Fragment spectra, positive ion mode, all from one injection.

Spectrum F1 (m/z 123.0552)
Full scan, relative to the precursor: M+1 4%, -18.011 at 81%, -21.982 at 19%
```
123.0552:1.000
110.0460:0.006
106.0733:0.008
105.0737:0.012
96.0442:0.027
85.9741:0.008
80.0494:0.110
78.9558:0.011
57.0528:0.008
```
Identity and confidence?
[M+H]+ of C6H6N2O; probably Nicotinamide, NC(=O)c1cccnc1 or a near isomer. Estimated probability 0.75. RT = 14.3 min CE 40.
Structure candidates for C6H6N2O [M+H]+, most likely first: Nicotinamide, NC(=O)c1cccnc1: 0.46 | not listed: 0.54
Assigned peaks: 80.0494 C5H6N+ (HNCO lost) | 96.0442 C5H6NO+ (HCN lost) | 123.0552 precursor

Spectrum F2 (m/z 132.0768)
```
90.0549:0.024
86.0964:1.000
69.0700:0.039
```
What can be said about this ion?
Composition C4H10N3O2+; not identified further. Some main peaks are unassigned, so the spectrum may be mixed. The spectrum may be mixed. RT = 14.1 min CE 40.

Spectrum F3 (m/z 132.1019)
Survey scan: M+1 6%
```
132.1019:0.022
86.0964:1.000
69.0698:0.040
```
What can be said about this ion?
[M+H]+ of C6H13NO2; a weak lead is Leucine, CC(C)CC(N)C(=O)O or something close to it. Likely class: Carboxylic acids and derivatives. Estimated probability 0.55. RT = 14.0 min CE 40.
Structure candidates for C6H13NO2 [M+H]+, most likely first: Leucine, CC(C)CC(N)C(=O)O: 0.39 | Isoleucine, CCC(C)C(N)C(=O)O: 0.10 | not listed: 0.51
Assigned peaks: 69.0698 C5H9+ (CH5NO2 lost) | 86.0964 C5H12N+ (CH2O2 lost) | 132.1019 precursor

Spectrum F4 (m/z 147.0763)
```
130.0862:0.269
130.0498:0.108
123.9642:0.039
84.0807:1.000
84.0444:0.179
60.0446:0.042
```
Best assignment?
Composition C5H11N2O3+; not identified further. The spectrum may be mixed. RT = 14.2 min CE 40.

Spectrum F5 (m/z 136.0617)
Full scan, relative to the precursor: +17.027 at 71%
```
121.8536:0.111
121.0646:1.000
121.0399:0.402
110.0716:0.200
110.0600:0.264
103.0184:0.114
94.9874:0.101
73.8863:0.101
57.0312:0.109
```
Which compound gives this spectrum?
Tentative composition C5H6N5+. Some main peaks are unassigned, so the spectrum may be mixed. RT = 14.2 min CE 40.

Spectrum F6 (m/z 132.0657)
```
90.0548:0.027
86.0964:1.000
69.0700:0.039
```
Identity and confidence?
Tentative composition C5H10NO3+. This spectrum alone may not be enough to confirm it. Some main peaks are unassigned, so the spectrum may be mixed. The spectrum may be mixed. RT = 14.0 min CE 40.

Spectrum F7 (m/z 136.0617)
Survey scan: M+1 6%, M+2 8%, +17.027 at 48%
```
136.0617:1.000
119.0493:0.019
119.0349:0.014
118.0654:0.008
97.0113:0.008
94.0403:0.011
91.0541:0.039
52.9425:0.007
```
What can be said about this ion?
Composition C5H6N5+; not identified further. RT = 14.2 min CE 40.

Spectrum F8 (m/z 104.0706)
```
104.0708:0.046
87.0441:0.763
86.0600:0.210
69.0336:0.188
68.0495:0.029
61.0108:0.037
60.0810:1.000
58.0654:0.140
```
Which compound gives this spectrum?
Ion C4H10NO2+, likely [M+H]+ of C4H9NO2; structure open. Estimated probability 0.88. The spectrum may be mixed. RT = 14.1 min CE 40.
Structure candidates for C4H9NO2 [M+H]+, most likely first: gamma-Aminobutyric acid, NCCCC(=O)O: 0.31 | 3-Aminobutanoic acid, CC(N)CC(=O)O: 0.04 | not listed: 0.65
Assigned peaks: 58.0654 C3H8N+ (CH2O2 lost) | 60.0810 C3H10N+ (CO2 lost) | 69.0336 C4H5O+ (H2O + NH3 lost) | 86.0600 C4H8NO+ (H2O lost) | 87.0441 C4H7O2+ (NH3 lost) | 104.0708 precursor

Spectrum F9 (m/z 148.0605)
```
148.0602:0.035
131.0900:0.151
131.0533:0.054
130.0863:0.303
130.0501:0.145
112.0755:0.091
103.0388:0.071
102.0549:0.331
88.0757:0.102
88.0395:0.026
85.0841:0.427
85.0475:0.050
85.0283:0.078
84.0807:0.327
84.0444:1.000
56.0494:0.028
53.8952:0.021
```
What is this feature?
Likely glutamic acid, NC(CCC(=O)O)C(=O)O (C5H9NO4, [M+H]+). Estimated probability 0.90. The spectrum may be mixed. RT = 14.0 min CE 40.
Structure candidates for C5H9NO4 [M+H]+, most likely first: glutamic acid, NC(CCC(=O)O)C(=O)O: 0.90 | not listed: 0.10
Assigned peaks: 84.0444 C4H6NO+ (CH2O2 + H2O lost) | 85.0283 C4H5O2+ (CH5NO2 lost) | 102.0549 C4H8NO2+ (CH2O2 lost) | 103.0388 C4H7O3+ (CH3NO lost) | 130.0501 C5H8NO3+ (H2O lost) | 148.0602 precursor

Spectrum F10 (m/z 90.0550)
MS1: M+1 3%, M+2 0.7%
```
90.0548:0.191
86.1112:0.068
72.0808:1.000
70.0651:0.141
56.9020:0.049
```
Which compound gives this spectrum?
Tentative composition C3H8NO2+. May be an in-source fragment. Some main peaks are unassigned, so the spectrum may be mixed. RT = 14.1 min CE 40.

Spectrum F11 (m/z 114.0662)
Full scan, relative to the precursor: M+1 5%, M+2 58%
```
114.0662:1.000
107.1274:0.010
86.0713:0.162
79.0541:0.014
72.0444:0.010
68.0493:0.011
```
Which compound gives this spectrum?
Ion C4H8N3O+, likely [M+H]+ of C4H7N3O; structure open. Estimated probability 0.89. RT = 14.3 min CE 40.
Structure candidates for C4H7N3O [M+H]+, most likely first: Creatinine, Cn1cc(O)nc1N: 0.14 | not listed: 0.86
Assigned peaks: 72.0444 C3H6NO+ (CH2N2 lost) | 86.0713 C3H8N3+ (CO lost) | 114.0662 precursor

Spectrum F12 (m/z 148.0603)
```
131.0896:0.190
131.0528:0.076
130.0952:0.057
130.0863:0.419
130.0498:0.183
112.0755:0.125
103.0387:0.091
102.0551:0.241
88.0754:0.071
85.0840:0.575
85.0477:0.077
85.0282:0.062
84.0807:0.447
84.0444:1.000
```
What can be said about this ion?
Best structure, with high confidence: glutamic acid, NC(CCC(=O)O)C(=O)O (C5H9NO4, [M+H]+). The spectrum may be mixed. RT = 14.2 min CE 40.

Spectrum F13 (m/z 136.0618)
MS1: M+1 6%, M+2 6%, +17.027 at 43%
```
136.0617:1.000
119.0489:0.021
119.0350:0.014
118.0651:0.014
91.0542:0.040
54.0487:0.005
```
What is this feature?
Tentative composition C5H6N5+. May be an in-source fragment. RT = 14.0 min CE 40.

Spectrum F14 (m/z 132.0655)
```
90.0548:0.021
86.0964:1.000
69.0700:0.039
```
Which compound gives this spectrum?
Tentative composition C5H10NO3+. This spectrum alone may not be enough to confirm it. Some main peaks are unassigned, so the spectrum may be mixed. The spectrum may be mixed. RT = 14.2 min CE 40.

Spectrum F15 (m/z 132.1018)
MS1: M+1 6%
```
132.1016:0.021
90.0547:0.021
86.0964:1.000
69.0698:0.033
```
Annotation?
[M+H]+ of C6H13NO2; a weak lead is Leucine, CC(C)CC(N)C(=O)O or something close to it. Likely class: Carboxylic acids and derivatives. Estimated probability 0.55. RT = 14.2 min CE 40.
Structure candidates for C6H13NO2 [M+H]+, most likely first: Leucine, CC(C)CC(N)C(=O)O: 0.39 | Isoleucine, CCC(C)C(N)C(=O)O: 0.10 | not listed: 0.51
Assigned peaks: 86.0964 C5H12N+ (CH2O2 lost) | 132.1016 precursor

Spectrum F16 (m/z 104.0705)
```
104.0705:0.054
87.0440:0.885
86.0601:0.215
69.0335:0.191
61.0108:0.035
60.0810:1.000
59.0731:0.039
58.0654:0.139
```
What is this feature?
Ion C4H10NO2+, likely [M+H]+ of C4H9NO2; structure open. Estimated probability 0.88. The spectrum may be mixed. RT = 14.3 min CE 40.
Structure candidates for C4H9NO2 [M+H]+, most likely first: gamma-Aminobutyric acid, NCCCC(=O)O: 0.31 | 3-Aminobutanoic acid, CC(N)CC(=O)O: 0.04 | not listed: 0.65
Assigned peaks: 58.0654 C3H8N+ (CH2O2 lost) | 60.0810 C3H10N+ (CO2 lost) | 69.0335 C4H5O+ (H2O + NH3 lost) | 86.0601 C4H8NO+ (H2O lost) | 87.0440 C4H7O2+ (NH3 lost) | 104.0705 precursor

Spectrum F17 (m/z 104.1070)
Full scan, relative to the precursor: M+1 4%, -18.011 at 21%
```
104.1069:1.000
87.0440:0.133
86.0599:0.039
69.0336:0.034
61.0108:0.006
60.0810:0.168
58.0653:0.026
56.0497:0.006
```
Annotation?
[M]+ of C5H14NO; probably Choline, C[N+](C)(C)CCO or a near isomer. RT = 14.2 min CE 40.

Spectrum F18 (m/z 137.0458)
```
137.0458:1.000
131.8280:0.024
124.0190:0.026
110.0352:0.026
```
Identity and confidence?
Ion C5H5N4O+, likely [M+H]+ of C5H4N4O; structure open. The spectrum may be mixed. RT = 14.3 min CE 40.

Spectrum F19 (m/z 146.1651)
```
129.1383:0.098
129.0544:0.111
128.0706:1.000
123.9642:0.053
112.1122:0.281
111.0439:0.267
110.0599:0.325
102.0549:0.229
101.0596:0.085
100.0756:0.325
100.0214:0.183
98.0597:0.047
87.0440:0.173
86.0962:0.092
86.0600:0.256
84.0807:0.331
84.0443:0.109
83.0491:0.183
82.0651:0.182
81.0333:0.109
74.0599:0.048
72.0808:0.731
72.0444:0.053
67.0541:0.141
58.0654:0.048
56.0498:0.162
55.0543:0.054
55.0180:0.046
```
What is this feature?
Composition C7H20N3+; not identified further. Some main peaks are unassigned, so the spectrum may be mixed. The spectrum may be mixed. RT = 14.3 min CE 40.

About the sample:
Species named by the depositors: Homo sapiens
Acquired on: Thermo Q Exactive Plus Orbitrap
Preparation in this study: CD163 magnetic bead isolation of myeloid cells, dried, reconstituted in 50% acetonitrile; HILIC XBridge Amide column, Q Exactive Plus, positive/negative polarity switching, m/z 70-850.
Study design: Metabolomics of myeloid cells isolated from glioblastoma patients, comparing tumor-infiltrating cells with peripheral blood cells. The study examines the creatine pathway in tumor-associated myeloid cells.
This injection: chromatography: HILIC; Water''s Xbridge amide (100 x 3mm, 3.5 um); material: Brain
Project: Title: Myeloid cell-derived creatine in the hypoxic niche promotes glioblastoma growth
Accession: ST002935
